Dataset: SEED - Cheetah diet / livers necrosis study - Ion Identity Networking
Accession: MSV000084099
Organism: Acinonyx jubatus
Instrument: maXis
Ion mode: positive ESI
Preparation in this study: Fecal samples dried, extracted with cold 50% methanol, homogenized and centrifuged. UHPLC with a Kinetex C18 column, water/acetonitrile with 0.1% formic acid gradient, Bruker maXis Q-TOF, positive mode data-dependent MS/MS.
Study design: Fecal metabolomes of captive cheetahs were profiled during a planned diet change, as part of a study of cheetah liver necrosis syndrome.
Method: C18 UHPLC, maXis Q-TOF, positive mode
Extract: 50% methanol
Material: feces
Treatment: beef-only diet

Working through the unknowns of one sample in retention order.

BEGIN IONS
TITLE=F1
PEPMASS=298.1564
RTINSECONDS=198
120.081 6 C8H10N+
136.076 3 C8H10NO+
147.056 5 C8H7N2O+
150.092 7 C9H12NO+
151.101 4
161.073 2
240.115 12 C14H14N3O+
266.130 5 C16H16N3O+
268.110 59 C15H14N3O2+
269.114 10
282.125 5 C16H16N3O2+
283.133 52
284.135 7
298.156 100 C17H20N3O2+ precursor
END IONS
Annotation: [M+H]+ of C17H19N3O2; best candidate, uncertain: COc1ccc2nc(Cc3ncc(C)c(OC)c3C)[nH]c2c1.
Chance of each structure for C17H19N3O2 [M+H]+: 0.52 COc1ccc2nc(Cc3ncc(C)c(OC)c3C)[nH]c2c1; 0.16 C=C1C(C)=C(OC)C(C)=CN1c1nc2ccc(OC)cc2[nH]1; 0.04 COc1ccc2c(c1)=NC(C)(c1ncc(C)c(OC)c1C)N=2; 0.28 other

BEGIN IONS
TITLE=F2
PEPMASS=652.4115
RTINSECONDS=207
70.065 14
86.097 9
89.059 57 C4H9O2+ (piece *CCOCCO)
133.086 100 C6H13O3+ (piece *CCOCCOCCO)
155.084 9
157.101 8 C12H13+
160.043 12
173.094 16
177.114 36 C8H17O4+ (piece *CCOCCOCCOCCO)
178.116 8
189.089 24
230.114 12
635.377 13
652.404 9
END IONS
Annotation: [M+NH4]+ of C28H58O15, probably HO-PEG14-OH, OCCOCCOCCOCCOCCOCCOCCOCCOCCOCCOCCOCCOCCOCCO. Likely class: Organooxygen compounds.
Chance of each structure for C28H58O15 [M+NH4]+: 0.85 HO-PEG14-OH, OCCOCCOCCOCCOCCOCCOCCOCCOCCOCCOCCOCCOCCOCCO; 0.15 other

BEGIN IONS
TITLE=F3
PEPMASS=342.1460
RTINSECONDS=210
145.043 5
147.056 16 C8H7N2O+
268.110 17 C15H14N3O2+
280.073 32 C15H10N3O3+
281.077 5
282.125 6 C16H16N3O2+
295.098 24
296.100 8
299.127 5
310.122 14 C17H16N3O3+
312.099 23 C16H14N3O4+
327.124 15
328.123 4
342.145 100 C18H20N3O4+ precursor
END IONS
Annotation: Tentative composition C18H20N3O4+.

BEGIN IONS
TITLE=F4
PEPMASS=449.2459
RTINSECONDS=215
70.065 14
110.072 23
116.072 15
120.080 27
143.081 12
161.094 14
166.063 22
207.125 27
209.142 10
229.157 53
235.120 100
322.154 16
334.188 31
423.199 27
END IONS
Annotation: Likely magnesium adduct ion: MgC17H37N4O8+.

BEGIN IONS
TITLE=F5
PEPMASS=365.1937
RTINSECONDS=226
84.080 50 C5H10N+
95.085 13 C7H11+
123.081 100 C8H11O+
126.022 5 C2H8NO3S+
129.104 9 C6H13N2O+
130.087 42 C6H12NO2+
131.091 7
147.114 15 C6H15N2O2+
171.085 55 C9H15OS+
206.157 6
219.089 39 C10H19OS2+
254.159 35 C14H24NOS+
317.190 19 C15H29N2O3S+
365.198 6 C16H33N2O3S2+ precursor
END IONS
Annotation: C16H33N2O3S2+; most likely C16H32N2O3S2 as [M+H]+. No structure assigned.
Chance of each structure for C16H32N2O3S2 [M+H]+: 0.18 CSCCC(CCCCC(=O)NCCCCC(N)C(=O)O)SC (in silico); 0.82 other

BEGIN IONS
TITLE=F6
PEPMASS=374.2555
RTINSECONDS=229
69.069 7 C5H9+
85.029 17 C4H5O2+
93.070 7 C7H9+
97.065 15 C6H9O+
107.086 21 C8H11+
109.101 14 C8H13+
127.112 37 C8H15O+
135.118 70 C10H15+
144.103 23 C7H14NO2+
153.129 40 C10H17O+
171.138 15 C10H19O2+
297.171 24 C16H25O5+
356.121 7
374.256 100 C19H36NO6+ precursor
END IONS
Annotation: C19H36NO6+; most likely C19H35NO6 as [M+H]+. No structure assigned.
Chance of each structure for C19H35NO6 [M+H]+: 0.12 CCCCCC(O)C1CCC(CC(=O)OC(CC(=O)[O-])C[N+](C)(C)C)O1 (in silico); 0.88 other

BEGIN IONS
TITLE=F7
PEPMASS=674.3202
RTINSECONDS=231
126.023 12 C2H8NO3S+
209.134 70 C16H17+
210.137 13
227.144 10 C16H19O+
315.213 9
333.223 63
334.227 17
351.233 56
352.236 15
458.239 14 C22H36NO9+
476.247 100
477.250 29
478.255 13
494.257 26
END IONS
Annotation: Tentative composition C32H52NO12S+.
Chance of each structure for C32H51NO12S [M+H]+: 0.08 CC(CCC(=O)NCCS(=O)(=O)O)C1CCC2C3C(O)CC4=CC(=O)CCC4(C)C3CC(OC3OC(CO)C(O)C(O)C3O)C12C (in silico); 0.04 CC(CCC(=O)NCCS(=O)(=O)O)C1CCC2C3C(OC4OC(CO)C(O)C(O)C4O)CC4=CC(=O)CCC4(C)C3CC(O)C12C (in silico); 0.88 other

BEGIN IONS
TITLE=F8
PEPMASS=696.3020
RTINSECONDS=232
148.005 54
173.093 21 C10H14NaO+
373.216 12
391.227 12
409.236 94
410.239 30
462.268 13
476.250 13
498.230 38
499.232 15
516.238 15
534.250 100 C26H41NNaO7S+
535.252 33
571.287 17
END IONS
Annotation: Tentative composition C32H51NNaO12S+.
Chance of each structure for C32H51NO12S [M+Na]+: 0.12 CC(CCC(=O)NCCS(=O)(=O)O)C1CCC2C3C(O)CC4=CC(=O)CCC4(C)C3CC(OC3OC(CO)C(O)C(O)C3O)C12C (in silico); 0.03 CC(CCC(=O)NCCS(=O)(=O)O)C1CCC2C3C(OC4OC(CO)C(O)C(O)C4O)CC4=CC(=O)CCC4(C)C3CC(O)C12C (in silico); 0.85 other

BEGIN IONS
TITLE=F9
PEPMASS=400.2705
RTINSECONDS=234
85.028 19 C4H5O2+
95.085 21 C7H11+
105.071 12 C8H9+
115.960 11
119.086 19 C9H11+
121.102 30 C9H13+
133.102 22 C10H13+
135.118 15 C10H15+
144.101 16 C7H14NO2+
159.116 12 C12H15+
161.133 74 C12H17+
232.120 40 C10H18NO5+
398.258 15
400.269 100 C21H38NO6+ precursor
END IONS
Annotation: A weak lead: CAR 14:2;O2, C21H37NO6, [M+H]+.

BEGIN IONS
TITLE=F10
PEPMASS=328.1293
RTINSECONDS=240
120.045 9 C7H6NO+
147.056 59 C8H7N2O+
182.064 15
240.116 14
253.089 14 C16H13O3+
254.093 31 C14H12N3O2+
255.099 17
268.109 14 C15H14N3O2+
269.115 15
281.081 38
296.105 89 C16H14N3O3+
297.109 17
313.107 33
328.132 100 C17H18N3O4+ precursor
END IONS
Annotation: C17H18N3O4+; most likely C17H17N3O4 as [M+H]+. No structure assigned.

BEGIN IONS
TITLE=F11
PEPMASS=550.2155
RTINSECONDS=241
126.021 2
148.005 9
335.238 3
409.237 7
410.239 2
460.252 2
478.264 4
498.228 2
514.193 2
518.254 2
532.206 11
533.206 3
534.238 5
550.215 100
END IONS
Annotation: Precursor loses H2O to 532.206, 2 H2O to 514.193. Ranked ion formulas (unconfirmed): C27H36NO9S+ (76% of fragment height).

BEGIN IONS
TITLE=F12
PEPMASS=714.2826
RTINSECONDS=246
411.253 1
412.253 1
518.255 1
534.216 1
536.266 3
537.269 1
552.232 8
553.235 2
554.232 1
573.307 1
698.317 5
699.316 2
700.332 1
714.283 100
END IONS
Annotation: Precursor loses C6H10O5 to 552.232, C6H12O6 to 534.216.

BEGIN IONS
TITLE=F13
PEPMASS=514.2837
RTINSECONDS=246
126.022 37 C2H8NO3S+
199.148 12 C15H19+
208.066 26 C7H14NO4S+
209.134 11 C16H17+
227.144 31 C16H19O+
235.149 18 C18H19+
253.160 15 C18H21O+
317.227 28 C24H29+
335.240 100
336.242 31
353.247 30 C24H33O2+
460.253 39 C26H38NO4S+
461.254 12
478.263 45 C26H40NO5S+
END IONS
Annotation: [M+H]+ of C26H43NO7S; best candidate, uncertain: 7-oxo-taurodeoxycholate, CC(CCC(=O)NCCS(=O)(=O)O)C1CCC2C3C(=O)CC4CC(O)CCC4(C)C3CC(O)C12C. Likely class: Steroids and steroid derivatives.
Chance of each structure for C26H43NO7S [M+H]+: 0.52 7-oxo-taurodeoxycholate, CC(CCC(=O)NCCS(=O)(=O)O)C1CCC2C3C(=O)CC4CC(O)CCC4(C)C3CC(O)C12C; 0.48 other

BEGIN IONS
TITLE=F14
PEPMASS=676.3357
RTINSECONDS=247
126.022 11 C2H8NO3S+
208.065 13 C7H14NO4S+
227.145 12 C16H19O+
253.160 12 C18H21O+
317.229 11
335.239 78
336.243 21
353.250 15
378.174 9
460.253 65
461.257 19
478.264 100
479.266 29
496.275 9 C26H42NO6S+
END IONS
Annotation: C32H54NO12S+; most likely C32H53NO12S as [M+H]+. No structure assigned.

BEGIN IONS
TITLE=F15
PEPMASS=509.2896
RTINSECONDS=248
126.023 43 C2H8NO3S+
197.133 12 C15H17+
199.151 16
209.135 13
227.145 30
235.151 13
243.141 19
253.159 21
307.244 27
317.228 44
335.239 100
353.249 69
460.252 42
478.263 40
END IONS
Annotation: C23H45N2O8S+; most likely C23H44N2O8S as [M+H]+. No structure assigned. A better scan would help confirm this.
Chance of each structure for C23H44N2O8S [M+H]+: 0.20 C[N+](C)(C)CC(CC(=O)[O-])OC(=O)CCCCCCCCCCCCC(=O)NCCS(=O)(=O)O (in silico); 0.80 other

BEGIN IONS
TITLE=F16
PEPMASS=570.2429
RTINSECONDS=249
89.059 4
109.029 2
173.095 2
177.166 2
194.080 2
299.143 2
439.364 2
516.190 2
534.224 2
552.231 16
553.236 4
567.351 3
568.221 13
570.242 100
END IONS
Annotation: Precursor loses H2O to 552.231, 2 H2O to 534.224. Low-mass fragments fit 89.059 C4H9O2+. Possible markers: 89.059 (polyethylene glycol unit).

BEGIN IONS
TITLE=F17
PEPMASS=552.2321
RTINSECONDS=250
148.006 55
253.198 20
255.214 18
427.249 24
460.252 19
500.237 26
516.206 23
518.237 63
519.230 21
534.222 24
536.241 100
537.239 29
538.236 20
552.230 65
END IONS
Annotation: Precursor loses H2O to 534.222.

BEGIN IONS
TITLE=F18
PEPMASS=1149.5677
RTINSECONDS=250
127.040 13 C6H7O3+
141.019 16 C6H5O4+
145.051 14 C6H9O4+
163.061 15 C6H11O5+
169.051 14 C8H9O4+
187.062 40 C8H11O5+
205.072 100 C8H13O6+
247.083 11 C10H15O7+
337.114 11 C13H21O10+
421.348 34 C30H45O+
422.349 12
439.358 45 C30H47O2+
440.360 15
457.368 24 C30H49O3+
END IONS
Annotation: Tentatively CC(=O)OC1C(OC2OC(C)C(O)C(O)C2O)C(C)(C)CC2C3=CCC4C5(C)CCC(OC6OC(C(=O)O)C(O)C(OC7OC(CO)C(O)C7O)C6OC6OC(CO)C(O)C(O)C6O)C(C)(C)C5CCC4(C)C3(C)CC(O)C21CO or a related isomer (C55H88O25, [M+H]+).

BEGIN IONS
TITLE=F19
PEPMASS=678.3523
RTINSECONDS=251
127.040 37 C6H7O3+
148.005 34
187.063 19 C8H11O5+
247.083 23 C10H15O7+
335.239 16
337.255 28
353.250 15
439.359 19
462.267 100
463.271 29
478.262 42
480.276 22
496.277 15
518.255 85
END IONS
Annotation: Tentatively CC(CCC(=O)NCCS(=O)(=O)O)C1CCC2C3C(O)CC4CC(OC5OC(CO)C(O)C(O)C5O)CCC4(C)C3CC(O)C12C or a related isomer (C32H55NO12S, [M+H]+). A better scan would help confirm this.
Chance of each structure for C32H55NO12S [M+H]+: 0.35 CC(CCC(=O)NCCS(=O)(=O)O)C1CCC2C3C(O)CC4CC(OC5OC(CO)C(O)C(O)C5O)CCC4(C)C3CC(O)C12C; 0.65 other

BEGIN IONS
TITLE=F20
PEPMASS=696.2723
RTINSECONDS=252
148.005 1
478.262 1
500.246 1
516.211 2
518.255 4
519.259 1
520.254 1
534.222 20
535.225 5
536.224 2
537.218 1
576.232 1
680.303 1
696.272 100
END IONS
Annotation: Precursor loses C6H10O5 to 534.222. Ranked ion formulas (unconfirmed): C29H46NO18+ (90% of fragment height).

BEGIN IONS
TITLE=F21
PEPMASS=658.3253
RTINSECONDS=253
126.022 16 C2H8NO3S+
208.065 6 C7H14NO4S+
317.228 6
335.238 39
336.242 10
353.249 53
354.253 14
371.260 5
460.253 32
461.255 8
478.263 100 C26H40NO5S+
479.267 30
480.266 9
496.274 12 C26H42NO6S+
END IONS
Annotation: C32H52NO11S+; most likely C32H51NO11S as [M+H]+. No structure assigned. Likely class: Steroids and steroid derivatives.
Chance of each structure for C32H51NO11S [M+H]+: 0.15 CC(CCC(=O)NCCS(=O)(=O)O)C1CCC2C3C(OC4OC(CO)C(O)C(O)C4O)CC4=CC(=O)CCC4(C)C3CCC12C (in silico); 0.85 other

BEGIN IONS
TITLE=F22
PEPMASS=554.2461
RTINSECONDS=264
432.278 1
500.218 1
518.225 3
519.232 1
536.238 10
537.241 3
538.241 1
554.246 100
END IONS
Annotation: Precursor loses H2O to 536.238, 2 H2O to 518.225, 3 H2O to 500.218. Ranked ion formulas (unconfirmed): C23H40NO14+ (90% of fragment height). The first would be C23H39NO14 as [M+H]+. Assuming C23H40NO14+: assigned ions: 536.238 C23H38NO13+, 518.225 C23H36NO12+, 500.218 C23H34NO11+.

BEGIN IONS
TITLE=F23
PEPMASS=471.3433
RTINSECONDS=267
85.028 16 C4H5O2+
144.102 11
145.103 10 C11H13+
249.188 21 C16H25O2+
253.197 15 C19H25+
255.212 10 C19H27+
271.209 17 C19H27O+
292.229 24
310.241 38
379.301 8 C27H39O+
380.299 8
394.257 14
397.314 9 C27H41O2+
471.344 100 C30H47O4+ precursor
END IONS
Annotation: Tentative composition C30H47O4+. The call may need more than this one scan.

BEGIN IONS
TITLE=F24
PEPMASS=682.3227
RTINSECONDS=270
148.005 49
395.259 11
462.269 19
463.271 8
464.269 7
484.250 14
502.261 38 C26H41NNaO5S+
503.261 9
520.272 99 C26H43NNaO6S+
521.274 29
522.272 10
557.310 49
558.313 18
682.322 100 C32H53NNaO11S+ precursor
END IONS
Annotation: C32H53NNaO11S+; most likely C32H53NO11S as [M+Na]+. No structure assigned. Likely class: Steroids and steroid derivatives.
Chance of each structure for C32H53NO11S [M+Na]+: 0.14 CC(CCC(=O)NCCS(=O)(=O)O)C1CCC2C3C(=O)CC4CC(OC5OC(CO)C(O)C(O)C5O)CCC4(C)C3CCC12C (in silico); 0.04 CC(CCC(=O)NCCS(=O)(=O)O)C1CCC2C3C(OC4OC(CO)C(O)C(O)C4O)CC4CC(=O)CCC4(C)C3CCC12C (in silico); 0.82 other

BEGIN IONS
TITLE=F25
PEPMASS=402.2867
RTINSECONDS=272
81.070 20 C6H9+
85.028 14 C4H5O2+
93.068 9
95.084 20 C7H11+
107.086 11 C8H11+
121.101 18 C9H13+
137.134 34 C10H17+
144.103 17 C7H14NO2+
155.144 39 C10H19O+
163.149 32 C12H19+
181.159 40 C12H21O+
199.169 28 C12H23O2+
325.201 9 C18H29O5+
402.286 100 C21H40NO6+ precursor
END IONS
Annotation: C21H40NO6+; most likely C21H39NO6 as [M+H]+. No structure assigned.

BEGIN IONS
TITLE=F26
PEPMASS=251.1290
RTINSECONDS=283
121.027 10
135.044 29 C8H7O2+
136.051 5
139.040 18 C7H7O3+
153.056 52 C8H9O3+
209.119 100 C12H17O3+
210.124 5
END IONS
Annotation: C14H19O4+; most likely C14H18O4 as [M+H]+. No structure assigned.

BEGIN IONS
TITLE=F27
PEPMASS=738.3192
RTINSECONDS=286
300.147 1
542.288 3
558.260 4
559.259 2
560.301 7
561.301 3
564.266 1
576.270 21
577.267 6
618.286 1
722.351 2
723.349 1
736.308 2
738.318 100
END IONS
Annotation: Precursor loses C6H10O5 to 576.270, C6H12O6 to 558.260. Ranked ion formulas (unconfirmed): C32H52NO18+ (88% of fragment height).

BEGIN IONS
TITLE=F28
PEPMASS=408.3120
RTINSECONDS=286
145.103 19 C11H13+
159.117 33 C12H15+
199.150 35 C15H19+
209.125 62
213.166 25 C16H21+
225.167 19
227.144 46
227.181 19
295.243 18 C22H31+
319.242 45 C24H31+
337.253 100 C24H33O+
338.260 21
354.281 97 C24H36NO+
355.285 32
END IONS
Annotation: C24H42NO4+; most likely C24H41NO4 as [M+H]+. No structure assigned. Likely class: Steroids and steroid derivatives.
Chance of each structure for C24H41NO4 [M+H]+: 0.45 CC(CCC(N)=O)C1CCC2C3C(O)CC4CC(O)CCC4(C)C3CC(O)C12C; 0.05 CC(CCC(=O)O)C1CCC2C3C(O)CC4CC(N)CCC4(C)C3CC(O)C12C; 0.50 other

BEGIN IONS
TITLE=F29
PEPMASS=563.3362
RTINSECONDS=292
85.028 12 C4H5O2+
126.023 30 C2H8NO3S+
135.118 7 C10H15+
144.102 12 C7H14NO2+
162.112 8 C7H16NO3+
277.216 23
379.248 6
402.235 8 C20H36NO5S+
437.339 19
438.322 85
439.326 20
440.329 6
464.283 7 C26H42NO4S+
563.335 100 C27H51N2O8S+ precursor
END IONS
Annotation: Tentative composition C27H51N2O8S+.
Chance of each structure for C27H50N2O8S [M+H]+: 0.18 C[N+](C)(C)CC(CC(=O)[O-])OC(=O)CCCCCCCC=CCCCCCCCC(=O)NCCS(=O)(=O)O (in silico); 0.82 other
